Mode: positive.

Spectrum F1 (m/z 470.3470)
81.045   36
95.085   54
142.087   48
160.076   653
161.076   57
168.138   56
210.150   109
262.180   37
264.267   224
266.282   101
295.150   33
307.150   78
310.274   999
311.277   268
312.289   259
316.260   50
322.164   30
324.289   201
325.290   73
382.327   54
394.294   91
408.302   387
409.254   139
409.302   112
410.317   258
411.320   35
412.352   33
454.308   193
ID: Tentative composition C26H48NO6+. Confidence 0.75. Elutes at 6.7 min.
Peak assignments: 394.294: C23H40NO4+ (loss of C3H8O2); 324.289: C20H38NO2+; 312.289: C19H38NO2+; 310.274: C19H36NO2+; 266.282: C18H36N+; 264.267: C18H34N+; 210.150: C12H20NO2+; 168.138: C10H18NO+; 160.076: C10H10NO+; 142.087: C7H12NO2+; 95.085: C7H11+

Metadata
Source given for the study: food metagenome
Mass spectrometer: maXis
Extract: ethanol-water
Method: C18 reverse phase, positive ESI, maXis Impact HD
Material: food
Study: GFOP - Food - Plate1-26;28
Accession: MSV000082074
